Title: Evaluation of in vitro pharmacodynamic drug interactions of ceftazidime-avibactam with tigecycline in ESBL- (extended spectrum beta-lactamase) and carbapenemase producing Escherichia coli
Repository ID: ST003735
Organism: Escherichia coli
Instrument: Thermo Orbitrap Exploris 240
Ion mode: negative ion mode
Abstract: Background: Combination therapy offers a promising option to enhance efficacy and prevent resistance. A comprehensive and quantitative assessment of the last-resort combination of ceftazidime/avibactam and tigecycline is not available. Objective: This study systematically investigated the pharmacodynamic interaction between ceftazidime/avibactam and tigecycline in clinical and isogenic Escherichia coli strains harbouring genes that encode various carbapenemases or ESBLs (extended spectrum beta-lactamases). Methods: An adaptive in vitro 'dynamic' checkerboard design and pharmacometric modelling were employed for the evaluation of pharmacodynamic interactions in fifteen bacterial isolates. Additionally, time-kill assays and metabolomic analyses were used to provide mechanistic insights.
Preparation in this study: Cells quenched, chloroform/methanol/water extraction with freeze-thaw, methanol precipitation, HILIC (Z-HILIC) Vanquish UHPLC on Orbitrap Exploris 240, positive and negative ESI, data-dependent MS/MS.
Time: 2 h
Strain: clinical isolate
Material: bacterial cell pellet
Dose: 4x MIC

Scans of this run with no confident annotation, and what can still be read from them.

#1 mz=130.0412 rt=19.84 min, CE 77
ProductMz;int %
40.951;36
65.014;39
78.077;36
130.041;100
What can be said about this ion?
Ion C7H4N3-, likely [M-H]- of C7H5N3; structure open.

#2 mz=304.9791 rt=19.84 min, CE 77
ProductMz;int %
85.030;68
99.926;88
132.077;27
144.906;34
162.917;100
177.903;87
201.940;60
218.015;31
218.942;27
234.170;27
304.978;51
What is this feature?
Likely inorganic or metal-containing ion. Estimated probability 0.80.

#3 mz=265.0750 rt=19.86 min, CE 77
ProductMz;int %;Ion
59.014;100;C2H3O2-
79.958;12;
85.030;8;C4H5O2-
96.960;39;HO4S-
108.079;5;
Which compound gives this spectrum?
Composition C10H17O6S-; not identified further. This scan alone may not settle the call. Estimated probability 0.93.

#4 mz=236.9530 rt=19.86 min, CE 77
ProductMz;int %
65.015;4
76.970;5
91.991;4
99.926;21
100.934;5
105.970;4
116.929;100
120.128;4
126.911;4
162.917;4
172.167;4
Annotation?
Likely inorganic or metal-containing ion. This scan alone may not settle the call. Estimated probability 0.78.

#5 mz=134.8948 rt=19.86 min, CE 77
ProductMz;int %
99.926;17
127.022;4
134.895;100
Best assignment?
Likely inorganic or metal-containing ion. This scan alone may not settle the call. Estimated probability 0.78. The spectrum may be mixed.

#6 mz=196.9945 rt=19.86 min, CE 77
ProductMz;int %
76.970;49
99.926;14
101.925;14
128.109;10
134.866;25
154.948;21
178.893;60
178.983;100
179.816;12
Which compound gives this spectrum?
Likely inorganic or metal-containing ion. Estimated probability 0.80. The spectrum may be mixed.

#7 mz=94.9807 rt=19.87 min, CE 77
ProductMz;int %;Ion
59.967;5;
76.970;100;CHO2S- (loss of H2O)
94.981;50;CH3O3S- precursor
Which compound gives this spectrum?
Composition CH3O3S-; not identified further. This scan alone may not settle the call. Estimated probability 0.98.
Candidates for CH4O3S [M-H]-, with the chance of each: Methanesulfonic acid, CS(=O)(=O)O, p=0.22 | C=S(=O)(O)O, p=0.05 | not listed, p=0.73

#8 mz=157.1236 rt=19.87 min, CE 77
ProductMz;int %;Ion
50.947;19;
59.014;85;C2H3O2- (loss of C7H14)
71.038;18;
157.124;100;C9H17O2- precursor
What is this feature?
Ion C9H17O2-, likely [M-H]- of C9H18O2; structure open. Estimated probability 0.83. The spectrum may be mixed.
Candidates for C9H18O2 [M-H]-, with the chance of each: Heptyl acetate, CCCCCCCOC(C)=O, p=0.28 | not listed, p=0.72

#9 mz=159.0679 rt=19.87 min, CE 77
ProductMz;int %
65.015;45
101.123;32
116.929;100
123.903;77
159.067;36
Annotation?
Composition C8H7N4-; not identified further. This scan alone may not settle the call. Much of the strong signal is not assigned to this ion. The spectrum may be mixed.

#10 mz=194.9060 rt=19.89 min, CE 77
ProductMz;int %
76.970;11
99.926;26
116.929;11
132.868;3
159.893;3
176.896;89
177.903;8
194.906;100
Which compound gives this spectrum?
Likely inorganic or metal-containing ion. Estimated probability 0.80.

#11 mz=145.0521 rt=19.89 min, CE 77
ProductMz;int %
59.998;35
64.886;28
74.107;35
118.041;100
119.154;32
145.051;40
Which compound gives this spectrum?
Ion C7H5N4-, likely [M-H]- of C7H6N4; structure open.

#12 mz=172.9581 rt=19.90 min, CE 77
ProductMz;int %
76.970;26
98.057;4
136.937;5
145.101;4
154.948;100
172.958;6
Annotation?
Likely inorganic or metal-containing ion. This scan alone may not settle the call. Estimated probability 0.78.

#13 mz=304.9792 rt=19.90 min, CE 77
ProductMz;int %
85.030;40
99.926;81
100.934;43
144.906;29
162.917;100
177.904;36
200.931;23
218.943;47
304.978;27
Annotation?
Likely inorganic or metal-containing ion. Estimated probability 0.80.

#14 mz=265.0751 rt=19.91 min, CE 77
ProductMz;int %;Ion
59.014;100;C2H3O2-
62.031;5;
79.958;10;
79.969;5;
85.030;6;C4H5O2-
96.960;32;HO4S-
What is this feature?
Tentative composition C10H17O6S-. This scan alone may not settle the call. Estimated probability 0.87.

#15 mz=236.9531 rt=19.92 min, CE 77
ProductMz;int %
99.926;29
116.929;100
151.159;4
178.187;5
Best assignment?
Likely inorganic or metal-containing ion. Estimated probability 0.65.
